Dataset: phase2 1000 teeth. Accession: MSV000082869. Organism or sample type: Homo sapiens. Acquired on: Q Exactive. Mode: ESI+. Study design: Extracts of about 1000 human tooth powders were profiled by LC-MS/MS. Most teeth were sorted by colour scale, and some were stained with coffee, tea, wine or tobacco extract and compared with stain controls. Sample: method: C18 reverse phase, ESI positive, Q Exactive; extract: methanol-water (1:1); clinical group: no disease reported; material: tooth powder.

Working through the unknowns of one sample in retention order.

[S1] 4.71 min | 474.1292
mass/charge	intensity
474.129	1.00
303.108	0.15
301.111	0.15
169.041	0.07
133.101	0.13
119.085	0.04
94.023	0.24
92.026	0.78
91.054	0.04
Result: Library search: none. No formula scored well. Low-mass fragments fit 133.101 C10H13+, 119.085 C9H11+, 91.054 C7H7+.

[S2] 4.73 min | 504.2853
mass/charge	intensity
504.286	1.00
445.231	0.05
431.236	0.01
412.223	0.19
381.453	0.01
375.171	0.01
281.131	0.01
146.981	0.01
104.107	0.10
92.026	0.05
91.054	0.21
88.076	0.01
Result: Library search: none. No formula scored well. Low-mass fragments fit 104.107 C5H14NO+, 91.054 C7H7+. Possible markers: 104.107 (choline), 91.054 (benzyl or tropylium).

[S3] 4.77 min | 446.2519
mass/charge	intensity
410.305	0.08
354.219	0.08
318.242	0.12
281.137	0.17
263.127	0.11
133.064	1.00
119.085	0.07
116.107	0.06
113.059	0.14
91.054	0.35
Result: Ion C25H36NO6+, likely [M+NH4]+ of C25H32O6; structure open.
Candidates for C25H32O6 [M+NH4]+, with the chance of each: 0.17 Cc1ccc(C2OC3COC(c4ccc(C(C)C)cc4)OC3C(C(O)CO)O2)cc1C | 0.10 Cc1ccc(C2OCC3OC(c4ccc(C(C)C)cc4)OC(C(O)CO)C3O2)cc1C | 0.05 Cc1ccc(C2OC(C(O)CO)C3OC(c4ccc(C)c(C)c4)OC(C)C3O2)cc1C | 0.68 not listed
Annotated peaks: 91.054 C7H7+ | 113.059 C6H9O2+ | 119.085 C9H11+ | 133.064 C9H9O+ | 263.127 C15H19O4+ | 281.137 C15H21O5+ | 318.242 C20H32NO2+

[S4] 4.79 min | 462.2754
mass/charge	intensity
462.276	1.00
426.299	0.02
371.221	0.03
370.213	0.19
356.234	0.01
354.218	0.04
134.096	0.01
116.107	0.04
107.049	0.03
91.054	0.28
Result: Tentative composition C28H41KNO2+. This ion alone may not settle the call.
Annotated peaks: 91.054 C7H7+ | 107.049 C7H7O+ | 116.107 C6H14NO+ | 134.096 C9H12N+ | 354.218 C21H33KNO+ | 356.234 C21H35KNO+ | 370.213 C21H33KNO2+ | 371.221 C21H34KNO2+• | 462.276 precursor

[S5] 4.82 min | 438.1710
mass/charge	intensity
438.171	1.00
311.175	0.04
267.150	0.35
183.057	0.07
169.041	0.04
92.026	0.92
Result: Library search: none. No formula scored well.

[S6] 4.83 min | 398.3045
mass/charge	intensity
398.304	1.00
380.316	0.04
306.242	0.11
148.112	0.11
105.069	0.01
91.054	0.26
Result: Ion C26H40NO2+, likely [M]+ of C26H40NO2; structure open.
Candidates for C26H40NO2 [M]+, with the chance of each: 0.24 CC(C)CC(C)(C)c1ccc(OCCOCC[N+](C)(C)Cc2ccccc2)cc1 | 0.76 not listed
Annotated peaks: 91.054 C7H7+ | 105.069 C8H9+ | 148.112 C10H14N+ | 306.242 C19H32NO2+ | 398.304 precursor

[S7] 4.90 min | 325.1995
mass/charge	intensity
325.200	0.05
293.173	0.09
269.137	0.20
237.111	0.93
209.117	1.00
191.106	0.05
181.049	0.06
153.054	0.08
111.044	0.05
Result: Ion C18H29O5+, likely [M+H]+ of C18H28O5; structure open.
Annotated peaks: 111.044 C6H7O2+ | 153.054 C8H9O3+ | 181.049 C9H9O4+ | 191.106 C12H15O2+ | 209.117 C12H17O3+ | 237.111 C13H17O4+ | 269.137 C14H21O5+ | 293.173 C17H25O4+ | 325.200 precursor

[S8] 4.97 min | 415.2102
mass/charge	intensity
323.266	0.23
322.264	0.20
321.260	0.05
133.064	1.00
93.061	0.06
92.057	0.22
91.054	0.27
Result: [M+H]+ of C24H30O6; a weak lead is Dimethyldibenzylidene sorbitol, Cc1ccc(C2OC3COC(c4ccc(C)c(C)c4)OC3C(C(O)CO)O2)cc1C or something close to it.
Candidates for C24H30O6 [M+H]+, with the chance of each: 0.24 Dimethyldibenzylidene sorbitol, Cc1ccc(C2OC3COC(c4ccc(C)c(C)c4)OC3C(C(O)CO)O2)cc1C | 0.08 Cc1cc(C)cc(C2OC3COC(c4cc(C)cc(C)c4)OC3C(C(O)CO)O2)c1 | 0.06 CCc1ccc(C2OC3COC(c4ccc(CC)cc4)OC3C(C(O)CO)O2)cc1 | 0.05 Cc1ccc(C2OC3COC(c4ccc(C)cc4C)OC3C(C(O)CO)O2)c(C)c1 | 0.05 Cc1ccc(C2OCC(C(O)C(O)C3COC(c4ccc(C)c(C)c4)O3)O2)cc1C | 0.52 not listed
Annotated peaks: 91.054 C7H7+ | 133.064 C9H9O+
